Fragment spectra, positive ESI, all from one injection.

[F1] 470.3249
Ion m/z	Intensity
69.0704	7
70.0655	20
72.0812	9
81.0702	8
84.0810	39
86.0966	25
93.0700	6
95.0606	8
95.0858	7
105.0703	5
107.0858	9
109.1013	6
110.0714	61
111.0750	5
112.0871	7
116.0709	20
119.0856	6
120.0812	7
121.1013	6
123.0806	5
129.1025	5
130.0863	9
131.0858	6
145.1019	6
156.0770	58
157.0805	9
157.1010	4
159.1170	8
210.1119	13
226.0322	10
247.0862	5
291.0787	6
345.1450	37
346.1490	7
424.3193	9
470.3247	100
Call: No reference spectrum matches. Tentative formulas, best first: C24H44N3O6+, score 0.14. Mass differences fit CH2O2 to 424.3193. Small ions: 159.1170 C12H15+, 157.1010 C12H13+, 145.1019 C11H13+, 131.0858 C10H11+, 120.0812 C8H10N+, 119.0856 C9H11+, 116.0709 C5H10NO2+, 109.1013 C8H13+, 107.0858 C8H11+, 105.0703 C8H9+, 95.0858 C7H11+, 95.0606 C5H7N2+, 93.0700 C7H9+, 86.0966 C5H12N+, 84.0810 C5H10N+, 81.0702 C6H9+, 72.0812 C4H10N+, 70.0655 C4H8N+, 69.0704 C5H9+. Possible markers: 86.0966 (leucine or isoleucine immonium), 84.0810 (lysine or pipecolate immonium), 70.0655 (proline immonium). Elutes at 2.8 min.

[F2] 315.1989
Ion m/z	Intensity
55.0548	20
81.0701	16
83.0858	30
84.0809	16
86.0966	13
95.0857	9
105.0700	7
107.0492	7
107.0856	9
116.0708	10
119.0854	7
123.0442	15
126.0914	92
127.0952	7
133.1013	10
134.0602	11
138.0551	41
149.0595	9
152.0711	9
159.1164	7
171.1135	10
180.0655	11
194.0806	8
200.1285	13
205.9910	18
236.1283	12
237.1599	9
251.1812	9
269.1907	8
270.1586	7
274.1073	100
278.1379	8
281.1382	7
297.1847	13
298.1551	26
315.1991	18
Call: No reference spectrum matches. No confident formula. Small ions: 116.0708 C5H10NO2+, 107.0856 C8H11+, 105.0700 C8H9+, 95.0857 C7H11+, 86.0966 C5H12N+, 84.0809 C5H10N+, 83.0858 C6H11+, 81.0701 C6H9+, 55.0548 C4H7+. Possible markers: 84.0809 (lysine or pipecolate immonium). Elutes at 2.8 min.

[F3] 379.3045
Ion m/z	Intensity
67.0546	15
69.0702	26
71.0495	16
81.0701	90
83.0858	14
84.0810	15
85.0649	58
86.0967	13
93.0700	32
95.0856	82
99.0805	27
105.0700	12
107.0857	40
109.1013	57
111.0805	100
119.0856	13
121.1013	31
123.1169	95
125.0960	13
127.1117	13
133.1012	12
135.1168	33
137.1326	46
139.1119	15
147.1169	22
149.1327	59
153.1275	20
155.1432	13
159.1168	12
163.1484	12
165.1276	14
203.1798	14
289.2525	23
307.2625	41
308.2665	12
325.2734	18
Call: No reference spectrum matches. No confident formula. Mass differences fit 3 H2O to 325.2734. Small ions: 163.1484 C12H19+, 159.1168 C12H15+, 149.1327 C11H17+, 147.1169 C11H15+, 137.1326 C10H17+, 135.1168 C10H15+, 123.1169 C9H15+, 119.0856 C9H11+, 109.1013 C8H13+, 107.0857 C8H11+, 105.0700 C8H9+, 95.0856 C7H11+, 93.0700 C7H9+, 86.0967 C5H12N+, 84.0810 C5H10N+, 83.0858 C6H11+, 81.0701 C6H9+, 69.0702 C5H9+, 67.0546 C5H7+. Elutes at 2.9 min.

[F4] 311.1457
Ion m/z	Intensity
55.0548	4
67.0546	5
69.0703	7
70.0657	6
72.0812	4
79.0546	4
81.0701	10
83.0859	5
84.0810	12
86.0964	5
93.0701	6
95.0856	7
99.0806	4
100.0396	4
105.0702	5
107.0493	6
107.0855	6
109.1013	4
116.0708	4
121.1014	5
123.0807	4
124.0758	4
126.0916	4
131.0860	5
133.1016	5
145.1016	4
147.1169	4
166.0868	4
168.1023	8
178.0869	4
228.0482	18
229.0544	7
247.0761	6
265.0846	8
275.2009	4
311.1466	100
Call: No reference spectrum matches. No confident formula. Small ions: 147.1169 C11H15+, 145.1016 C11H13+, 131.0860 C10H11+, 116.0708 C5H10NO2+, 109.1013 C8H13+, 107.0855 C8H11+, 105.0702 C8H9+, 100.0396 C4H6NO2+, 95.0856 C7H11+, 93.0701 C7H9+, 86.0964 C5H12N+, 84.0810 C5H10N+, 83.0859 C6H11+, 81.0701 C6H9+, 79.0546 C6H7+, 72.0812 C4H10N+, 70.0657 C4H8N+, 69.0703 C5H9+, 67.0546 C5H7+, 55.0548 C4H7+. Possible markers: 86.0964 (leucine or isoleucine immonium), 84.0810 (lysine or pipecolate immonium), 70.0657 (proline immonium). Elutes at 2.8 min.

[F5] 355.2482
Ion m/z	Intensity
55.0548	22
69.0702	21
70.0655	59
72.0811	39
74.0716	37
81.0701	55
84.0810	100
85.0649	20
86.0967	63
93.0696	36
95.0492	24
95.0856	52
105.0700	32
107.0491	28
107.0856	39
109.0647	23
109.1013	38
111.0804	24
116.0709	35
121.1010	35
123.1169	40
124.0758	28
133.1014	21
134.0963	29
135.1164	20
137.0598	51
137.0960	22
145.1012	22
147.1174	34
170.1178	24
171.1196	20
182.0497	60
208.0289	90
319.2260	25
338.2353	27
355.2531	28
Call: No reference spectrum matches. No confident formula. Mass differences fit 2 H2O to 319.2260. Small ions: 147.1174 C11H15+, 145.1012 C11H13+, 135.1164 C10H15+, 134.0963 C9H12N+, 123.1169 C9H15+, 116.0709 C5H10NO2+, 109.1013 C8H13+, 107.0856 C8H11+, 105.0700 C8H9+, 95.0856 C7H11+, 93.0696 C7H9+, 86.0967 C5H12N+, 84.0810 C5H10N+, 81.0701 C6H9+, 74.0716 C2H8N3+, 72.0811 C4H10N+, 70.0655 C4H8N+, 69.0702 C5H9+, 55.0548 C4H7+. Possible markers: 86.0967 (leucine or isoleucine immonium), 84.0810 (lysine or pipecolate immonium), 70.0655 (proline immonium). Elutes at 2.8 min.

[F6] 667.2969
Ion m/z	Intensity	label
70.0655	28	C4H8N+
72.0812	25	C4H10N+
84.0445	5	C4H6NO+
84.0810	20	C5H10N+
86.0966	30	C5H12N+
110.0714	9	C5H8N3+
116.0705	18	C5H10NO2+
120.0809	19	C8H10N+
129.1024	9	C6H13N2O+
140.0704	33	C7H10NO2+
148.0755	24	C9H10NO+
166.0866	20	C9H12NO2+
180.1025	5	C10H14NO2+
194.0810	19	C10H12NO3+
208.0973	11	C11H14NO3+
287.1026	17	C15H15N2O4+
287.1380	22	C16H19N2O3+
299.1390	16	C17H19N2O3+
305.1489	47	C16H21N2O4+
306.1535	9
309.1227	5	C18H17N2O3+
311.1385	10	C18H19N2O3+
313.1158	10
327.1334	57	C18H19N2O4+
328.1372	13
337.1171	19	C19H17N2O4+
339.1326	15	C19H19N2O4+
341.1500	33	C19H21N2O4+
342.1549	14
367.1299	16	C20H19N2O5+
452.2201	5
482.2284	100	C26H32N3O6+
483.2305	25
494.1920	9	C26H28N3O7+
508.2078	9	C27H30N3O7+
526.2149	5	C27H32N3O8+
Call: Ion C34H43N4O10+, likely [M+H]+ of C34H42N4O10; structure open. Elutes at 2.8 min.
Structure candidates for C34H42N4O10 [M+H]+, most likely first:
  Cc1c(C=O)[nH]c(Cc2[nH]c3c(c2C)C(=O)C(C(=O)O)C3c2[nH]c(CC3NC(=O)C(C(O)CO)C3C)c(C)c2CCC(=O)O)c1CCO (in silico): 0.12
  COC(=O)C1C(=O)C2=C(C)C(CC3NC(=O)C(C)=C3CCO)=NC2C1c1[nH]c(CC2NC(=O)C(C(O)CO)=C2C)c(C)c1CCC(=O)O: 0.04
  something else: 0.84

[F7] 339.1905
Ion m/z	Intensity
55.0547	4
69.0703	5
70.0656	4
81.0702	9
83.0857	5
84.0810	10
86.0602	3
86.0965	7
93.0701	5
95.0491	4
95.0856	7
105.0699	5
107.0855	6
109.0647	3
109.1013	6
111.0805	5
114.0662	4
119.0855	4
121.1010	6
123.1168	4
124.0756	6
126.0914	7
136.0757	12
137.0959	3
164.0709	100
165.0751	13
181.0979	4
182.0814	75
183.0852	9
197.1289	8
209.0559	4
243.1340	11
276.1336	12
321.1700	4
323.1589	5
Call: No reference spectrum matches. Tentative formulas, best first: C17H27N2O5+, score 0.29. Small ions: 109.1013 C8H13+, 107.0855 C8H11+, 95.0856 C7H11+, 93.0701 C7H9+, 86.0965 C5H12N+, 84.0810 C5H10N+, 83.0857 C6H11+, 81.0702 C6H9+. Elutes at 2.9 min.

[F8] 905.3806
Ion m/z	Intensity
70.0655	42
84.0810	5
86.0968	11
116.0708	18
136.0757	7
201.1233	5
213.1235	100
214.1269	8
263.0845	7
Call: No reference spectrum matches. No confident formula. Small ions: 116.0708 C5H10NO2+, 86.0968 C5H12N+, 84.0810 C5H10N+, 70.0655 C4H8N+. Possible markers: 70.0655 (proline immonium). Elutes at 2.8 min.

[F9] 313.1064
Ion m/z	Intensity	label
107.0492	4	C7H7O+
120.0808	5
207.0805	4
221.0963	20	C16H13O+ loss of C2H4O4
222.0996	4
225.0912	13	C15H13O2+ loss of C3H4O3
249.0909	33	C17H13O2+ loss of CH2O2 + H2O
250.0944	6
253.0858	11	C16H13O3+ loss of C2H4O2
267.1014	64	C17H15O3+ loss of CH2O2
268.1047	13
277.0855	10	C18H13O3+ loss of 2 H2O
295.0960	100	C18H15O4+ loss of H2O
296.0992	23
313.1066	4	C18H17O5+ precursor
Call: Ion C18H17O5+, likely [M+H]+ of C18H16O5; structure open. Elutes at 2.9 min.

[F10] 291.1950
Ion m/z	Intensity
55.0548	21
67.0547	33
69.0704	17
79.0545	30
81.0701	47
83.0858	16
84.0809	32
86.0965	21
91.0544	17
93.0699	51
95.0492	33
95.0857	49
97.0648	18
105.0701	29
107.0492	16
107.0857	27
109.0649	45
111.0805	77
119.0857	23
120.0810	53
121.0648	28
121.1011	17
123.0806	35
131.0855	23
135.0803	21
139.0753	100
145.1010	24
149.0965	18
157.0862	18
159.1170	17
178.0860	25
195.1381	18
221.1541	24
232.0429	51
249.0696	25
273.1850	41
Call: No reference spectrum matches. No confident formula. Mass differences fit H2O to 273.1850. Small ions: 159.1170 C12H15+, 145.1010 C11H13+, 131.0855 C10H11+, 119.0857 C9H11+, 107.0857 C8H11+, 105.0701 C8H9+, 95.0857 C7H11+, 93.0699 C7H9+, 91.0544 C7H7+, 86.0965 C5H12N+, 84.0809 C5H10N+, 83.0858 C6H11+, 81.0701 C6H9+, 79.0545 C6H7+, 69.0704 C5H9+, 67.0547 C5H7+, 55.0548 C4H7+. Possible markers: 91.0544 (benzyl or tropylium), 86.0965 (leucine or isoleucine immonium), 84.0809 (lysine or pipecolate immonium). Elutes at 2.8 min.

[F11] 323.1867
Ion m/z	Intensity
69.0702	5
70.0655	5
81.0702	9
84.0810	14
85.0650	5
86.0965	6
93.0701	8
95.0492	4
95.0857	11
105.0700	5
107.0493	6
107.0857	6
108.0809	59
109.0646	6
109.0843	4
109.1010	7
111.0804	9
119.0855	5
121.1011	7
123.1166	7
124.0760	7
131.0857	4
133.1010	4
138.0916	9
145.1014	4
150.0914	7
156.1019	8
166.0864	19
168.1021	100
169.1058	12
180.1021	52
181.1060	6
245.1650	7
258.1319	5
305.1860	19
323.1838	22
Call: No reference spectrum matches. No confident formula. Small ions: 123.1166 C9H15+, 119.0855 C9H11+, 109.1010 C8H13+, 108.0809 C7H10N+, 107.0857 C8H11+, 95.0857 C7H11+, 93.0701 C7H9+, 86.0965 C5H12N+, 84.0810 C5H10N+, 81.0702 C6H9+, 69.0702 C5H9+. Elutes at 2.8 min.

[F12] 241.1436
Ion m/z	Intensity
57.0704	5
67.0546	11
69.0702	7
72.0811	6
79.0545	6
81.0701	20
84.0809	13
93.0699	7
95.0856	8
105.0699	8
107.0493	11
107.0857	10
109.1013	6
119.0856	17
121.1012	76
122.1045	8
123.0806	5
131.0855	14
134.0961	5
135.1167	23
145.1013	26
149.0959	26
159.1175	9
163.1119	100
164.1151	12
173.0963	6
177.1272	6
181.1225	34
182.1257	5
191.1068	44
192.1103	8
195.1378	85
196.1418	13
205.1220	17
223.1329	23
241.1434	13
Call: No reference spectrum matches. No confident formula. Mass differences fit H2O to 223.1329, 2 H2O to 205.1220, CH2O2 to 195.1378, C2H4O2 to 181.1225. Small ions: 135.1167 C10H15+, 134.0961 C9H12N+, 119.0856 C9H11+, 109.1013 C8H13+, 107.0857 C8H11+, 105.0699 C8H9+, 95.0856 C7H11+, 93.0699 C7H9+, 84.0809 C5H10N+, 81.0701 C6H9+, 79.0545 C6H7+, 72.0811 C4H10N+, 69.0702 C5H9+, 67.0546 C5H7+. Elutes at 2.8 min.

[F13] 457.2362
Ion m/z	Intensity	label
69.0703	5	C5H9+
70.0655	19	C4H8N+
72.0811	11	C4H10N+
81.0702	5	C6H9+
84.0447	5	C4H6NO+
84.0809	23	C5H10N+
86.0966	26	C5H12N+
93.0701	4	C7H9+
98.0603	9	C5H8NO+
107.0492	27	C7H7O+
107.0856	5	C8H11+
110.0709	4
114.0662	6
116.0707	16	C5H10NO2+
120.0809	8	C8H10N+
121.0646	5	C8H9O+
121.1013	5
125.1072	18	C7H13N2+
126.0915	63	C7H12NO+
127.0949	5
128.0707	4	C6H10NO2+
129.1028	4	C6H13N2O+
130.0865	22	C6H12NO2+
140.0688	7
143.1181	27	C7H15N2O+
144.1020	67	C7H14NO2+
145.1024	5
147.1140	5
149.0599	6	C9H9O2+
206.1178	100	C12H16NO2+
207.1217	13
291.1700	41	C16H23N2O3+
292.1512	15
309.1805	52	C16H25N2O4+
310.1841	10
457.2359	28	C25H33N2O6+ precursor
Call: Tentative composition C25H33N2O6+. Elutes at 2.8 min.
Structure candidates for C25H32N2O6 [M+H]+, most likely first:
  O=C(O)CCCN(CCCNC(=O)CCc1ccc(O)cc1)C(=O)CCc1ccc(O)cc1 (in silico): 0.12
  something else: 0.88

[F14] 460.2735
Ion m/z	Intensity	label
56.0500	12	C3H6N+
67.0547	3
69.0703	6	C5H9+
70.0655	11	C4H8N+
72.0811	6	C4H10N+
81.0702	4	C6H9+
83.0858	3
84.0810	12	C5H10N+
86.0965	14	C5H12N+
93.0696	4	C7H9+
95.0857	5	C7H11+
97.1013	5	C7H13+
102.0549	7	C4H8NO2+
104.0529	46	C4H10NS+
107.0853	5	C8H11+
114.0662	3
116.0708	8	C5H10NO2+
119.0855	4	C9H11+
120.0810	4	C8H10N+
121.1012	3
125.0962	7	C8H13O+
130.0863	4
133.0318	45	C5H9O2S+
133.1011	4
150.0585	100	C5H12NO2S+
151.0626	5
180.1021	11	C10H14NO2+
189.1124	5	C9H17O4+
303.1702	3
Call: Ion C23H42NO6S+, likely [M+H]+ of C23H41NO6S; structure open. Class: Carboxylic acids and derivatives. Elutes at 2.8 min.

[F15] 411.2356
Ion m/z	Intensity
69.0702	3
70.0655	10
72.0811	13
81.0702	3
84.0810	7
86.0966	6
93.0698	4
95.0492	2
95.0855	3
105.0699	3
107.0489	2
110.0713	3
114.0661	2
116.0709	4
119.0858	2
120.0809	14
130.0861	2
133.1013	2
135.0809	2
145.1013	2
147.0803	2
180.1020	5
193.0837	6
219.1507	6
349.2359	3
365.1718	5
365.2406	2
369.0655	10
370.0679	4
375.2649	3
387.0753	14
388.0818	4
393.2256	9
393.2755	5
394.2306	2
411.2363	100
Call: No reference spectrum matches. No confident formula. Mass differences fit H2O to 393.2256. Small ions: 145.1013 C11H13+, 135.0809 C9H11O+, 120.0809 C8H10N+, 119.0858 C9H11+, 116.0709 C5H10NO2+, 105.0699 C8H9+, 95.0855 C7H11+, 93.0698 C7H9+, 86.0966 C5H12N+, 84.0810 C5H10N+, 81.0702 C6H9+, 72.0811 C4H10N+, 70.0655 C4H8N+, 69.0702 C5H9+. Possible markers: 120.0809 (phenylalanine immonium), 86.0966 (leucine or isoleucine immonium), 84.0810 (lysine or pipecolate immonium). Elutes at 2.8 min.

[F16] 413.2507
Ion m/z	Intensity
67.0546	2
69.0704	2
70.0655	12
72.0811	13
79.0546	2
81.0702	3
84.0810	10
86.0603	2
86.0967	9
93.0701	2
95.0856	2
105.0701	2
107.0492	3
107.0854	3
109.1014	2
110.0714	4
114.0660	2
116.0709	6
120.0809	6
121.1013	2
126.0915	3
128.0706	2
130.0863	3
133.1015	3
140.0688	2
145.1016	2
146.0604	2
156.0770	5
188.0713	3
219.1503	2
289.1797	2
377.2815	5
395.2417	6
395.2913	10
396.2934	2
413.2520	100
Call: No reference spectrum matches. No confident formula. Mass differences fit H2O to 395.2417. Small ions: 145.1016 C11H13+, 120.0809 C8H10N+, 116.0709 C5H10NO2+, 109.1014 C8H13+, 107.0854 C8H11+, 105.0701 C8H9+, 95.0856 C7H11+, 93.0701 C7H9+, 86.0967 C5H12N+, 86.0603 C4H8NO+, 84.0810 C5H10N+, 81.0702 C6H9+, 79.0546 C6H7+, 72.0811 C4H10N+, 70.0655 C4H8N+, 69.0704 C5H9+, 67.0546 C5H7+. Possible markers: 120.0809 (phenylalanine immonium), 86.0967 (leucine or isoleucine immonium), 84.0810 (lysine or pipecolate immonium). Elutes at 2.8 min.

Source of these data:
Organism or sample type: Mus musculus
Mass spectrometer: Q Exactive
Preparation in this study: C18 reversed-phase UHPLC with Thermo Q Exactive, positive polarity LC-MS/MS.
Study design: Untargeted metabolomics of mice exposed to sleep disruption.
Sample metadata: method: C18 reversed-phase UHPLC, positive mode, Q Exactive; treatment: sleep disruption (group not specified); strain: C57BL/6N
Data set: ONR MouseStudy
Repository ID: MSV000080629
